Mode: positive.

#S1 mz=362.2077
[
(70.0661, 163) <C4H8N+>;
(84.0810, 183) <C5H10N+>;
(86.0970, 277) <C5H12N+>;
(110.0716, 231) <C5H8N3+>;
(116.0709, 356) <C5H10NO2+>;
(120.0810, 1000);
(129.1026, 305) <C6H13N2O+>;
(141.1026, 133) <C7H13N2O+>;
(155.1185, 131) <C8H15N2O+>;
(166.0871, 201) <C9H12NO2+>;
(180.1022, 393) <C10H14NO2+>;
(200.1406, 142) <C9H18N3O2+>;
(219.1508, 138);
(229.1559, 356) <C11H21N2O3+>
]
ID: Tentative composition C19H28N3O4+. Another ion of the same compound would help confirm this. Confidence 0.56. Observed at 166 s.

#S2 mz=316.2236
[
(84.0812, 166) <C5H10N+>;
(86.0967, 1000) <C5H12N+>;
(87.1001, 62);
(103.0532, 49);
(110.0716, 136) <C5H8N3+>;
(120.0810, 318);
(129.1023, 182) <C6H13N2O+>;
(132.1012, 68) <C6H14NO2+>;
(136.0760, 98) <C8H10NO+>;
(149.0614, 49);
(156.0805, 60) <C11H10N+>;
(157.1342, 736) <C8H17N2O+>;
(158.1352, 80);
(175.1181, 74)
]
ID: Tentatively Ala-Leu-Ile, CCC(C)C(NC(=O)C(CC(C)C)NC(=O)C(C)N)C(=O)O or a related isomer (C15H29N3O4, [M+H]+). Confidence 0.50. Observed at 165 s.

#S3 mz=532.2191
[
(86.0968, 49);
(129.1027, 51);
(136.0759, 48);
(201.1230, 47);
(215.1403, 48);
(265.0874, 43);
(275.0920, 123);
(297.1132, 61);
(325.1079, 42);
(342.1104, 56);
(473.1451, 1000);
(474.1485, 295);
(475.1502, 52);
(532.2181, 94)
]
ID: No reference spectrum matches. Formula: undetermined. Losses from the precursor: C3H9N to 473.1451. By mass alone: 129.1027 C6H13N2O+. Observed at 164 s.

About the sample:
Organism or sample type: Homo sapiens
Mass spectrometer: maXis
Run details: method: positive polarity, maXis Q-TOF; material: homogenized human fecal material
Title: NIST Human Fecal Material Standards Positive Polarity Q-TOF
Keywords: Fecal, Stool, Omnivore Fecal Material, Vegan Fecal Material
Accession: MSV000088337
